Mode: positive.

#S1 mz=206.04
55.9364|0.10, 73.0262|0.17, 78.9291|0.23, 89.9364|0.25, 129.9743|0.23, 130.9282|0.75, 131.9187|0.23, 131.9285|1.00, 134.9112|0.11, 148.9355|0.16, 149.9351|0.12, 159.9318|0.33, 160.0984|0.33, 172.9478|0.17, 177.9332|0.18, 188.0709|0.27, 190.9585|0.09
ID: Likely inorganic or metal-containing ion. This scan alone may not settle the call. (p = 0.78). Observed at 141 s.

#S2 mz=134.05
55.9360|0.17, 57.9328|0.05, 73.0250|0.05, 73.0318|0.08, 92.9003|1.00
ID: Likely inorganic or metal-containing ion. This scan alone may not settle the call. (p = 0.78). Observed at 141 s.

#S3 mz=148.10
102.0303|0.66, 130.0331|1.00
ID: Likely inorganic or metal-containing ion. This scan alone may not settle the call. (p = 0.78). Observed at 141 s.

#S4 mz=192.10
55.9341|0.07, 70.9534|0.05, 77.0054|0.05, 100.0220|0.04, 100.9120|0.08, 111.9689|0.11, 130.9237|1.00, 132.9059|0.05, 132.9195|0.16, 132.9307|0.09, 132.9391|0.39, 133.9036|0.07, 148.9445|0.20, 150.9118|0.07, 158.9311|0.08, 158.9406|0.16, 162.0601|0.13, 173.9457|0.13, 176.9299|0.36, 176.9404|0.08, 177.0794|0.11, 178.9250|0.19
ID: Likely inorganic or metal-containing ion. This scan alone may not settle the call. (p = 0.78). Observed at 141 s.

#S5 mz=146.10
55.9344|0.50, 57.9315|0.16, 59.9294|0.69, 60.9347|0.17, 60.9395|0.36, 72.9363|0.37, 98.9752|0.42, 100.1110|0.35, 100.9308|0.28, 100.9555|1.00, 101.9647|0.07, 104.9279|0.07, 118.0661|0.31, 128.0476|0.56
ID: Likely inorganic or metal-containing ion. This scan alone may not settle the call. (p = 0.78). Observed at 141 s.

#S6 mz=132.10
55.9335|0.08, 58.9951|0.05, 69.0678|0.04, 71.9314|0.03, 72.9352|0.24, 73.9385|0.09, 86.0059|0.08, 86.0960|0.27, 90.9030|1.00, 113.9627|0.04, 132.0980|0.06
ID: Low-mass fragments fit 86.0960 C5H12N+. Often a marker: 86.0960 (leucine or isoleucine immonium); isomers are possible. No confident formula. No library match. The spectrum may be mixed. Observed at 141 s.

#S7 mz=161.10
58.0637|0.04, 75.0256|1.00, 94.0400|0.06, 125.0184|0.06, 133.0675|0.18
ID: Likely inorganic or metal-containing ion. This scan alone may not settle the call. (p = 0.78). Observed at 141 s.

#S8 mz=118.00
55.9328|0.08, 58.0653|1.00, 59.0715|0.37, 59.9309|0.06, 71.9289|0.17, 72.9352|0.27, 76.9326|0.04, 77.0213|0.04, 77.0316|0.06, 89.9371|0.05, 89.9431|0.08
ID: Likely inorganic or metal-containing ion. This scan alone may not settle the call. (p = 0.78). Observed at 141 s.

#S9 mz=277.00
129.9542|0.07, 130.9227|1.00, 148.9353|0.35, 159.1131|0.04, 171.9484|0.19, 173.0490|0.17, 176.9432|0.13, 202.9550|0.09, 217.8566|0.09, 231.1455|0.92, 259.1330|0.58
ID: Likely inorganic or metal-containing ion. This scan alone may not settle the call. (p = 0.78). Observed at 142 s.

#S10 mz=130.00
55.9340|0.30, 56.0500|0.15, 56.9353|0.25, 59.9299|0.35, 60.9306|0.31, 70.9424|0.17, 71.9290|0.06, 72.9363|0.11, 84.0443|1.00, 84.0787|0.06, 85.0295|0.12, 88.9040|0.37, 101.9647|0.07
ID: Likely inorganic or metal-containing ion. (p = 0.80) The spectrum may be mixed. Observed at 142 s.

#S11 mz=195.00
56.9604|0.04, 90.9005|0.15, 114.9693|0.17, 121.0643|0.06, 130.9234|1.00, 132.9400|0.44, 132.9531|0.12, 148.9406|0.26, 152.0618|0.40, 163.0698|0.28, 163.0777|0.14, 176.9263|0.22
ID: Likely inorganic or metal-containing ion. This scan alone may not settle the call. (p = 0.78). Observed at 142 s.

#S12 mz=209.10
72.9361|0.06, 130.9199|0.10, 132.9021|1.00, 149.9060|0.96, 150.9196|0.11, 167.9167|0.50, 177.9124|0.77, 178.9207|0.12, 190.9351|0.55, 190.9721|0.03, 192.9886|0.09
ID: Likely inorganic or metal-containing ion. (p = 0.80). Observed at 142 s.

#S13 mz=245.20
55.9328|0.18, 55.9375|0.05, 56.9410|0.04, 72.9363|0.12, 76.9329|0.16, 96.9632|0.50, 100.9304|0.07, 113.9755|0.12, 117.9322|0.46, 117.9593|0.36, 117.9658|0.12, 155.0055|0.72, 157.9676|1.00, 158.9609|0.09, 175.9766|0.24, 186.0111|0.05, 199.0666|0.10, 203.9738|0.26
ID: Likely inorganic or metal-containing ion. (p = 0.80). Observed at 142 s.

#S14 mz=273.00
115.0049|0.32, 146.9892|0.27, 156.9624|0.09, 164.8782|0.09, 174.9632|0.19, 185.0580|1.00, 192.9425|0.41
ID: Likely inorganic or metal-containing ion. This scan alone may not settle the call. (p = 0.78). Observed at 142 s.

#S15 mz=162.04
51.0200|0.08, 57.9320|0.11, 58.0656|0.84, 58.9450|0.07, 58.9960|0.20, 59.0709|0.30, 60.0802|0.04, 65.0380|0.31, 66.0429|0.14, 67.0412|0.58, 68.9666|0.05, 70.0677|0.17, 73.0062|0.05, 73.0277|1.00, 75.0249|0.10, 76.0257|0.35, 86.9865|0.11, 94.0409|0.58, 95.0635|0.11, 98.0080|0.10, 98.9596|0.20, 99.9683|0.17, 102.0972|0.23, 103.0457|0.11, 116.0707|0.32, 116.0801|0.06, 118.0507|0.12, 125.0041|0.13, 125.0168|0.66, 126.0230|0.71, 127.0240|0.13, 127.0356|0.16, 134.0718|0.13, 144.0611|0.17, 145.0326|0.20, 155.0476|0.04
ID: Low-mass fragments fit 58.0656 C3H8N+. No confident formula. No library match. Observed at 143 s.

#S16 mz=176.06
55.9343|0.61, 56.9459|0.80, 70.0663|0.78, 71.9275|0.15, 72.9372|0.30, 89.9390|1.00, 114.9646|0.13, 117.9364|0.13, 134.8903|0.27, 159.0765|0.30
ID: Likely inorganic or metal-containing ion. (p = 0.80). Observed at 143 s.

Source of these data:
Species: Mus musculus
Acquired on: ABI Sciex 5600 TripleTOF
Run details: genotype: Ahr knockout (Ahr-/-); treatment: none (chow diet); material: serum; chromatography: Reversed phase; ACQUITY UPLC BEH C18 (100 x 2.1mm,1.7um)
Study: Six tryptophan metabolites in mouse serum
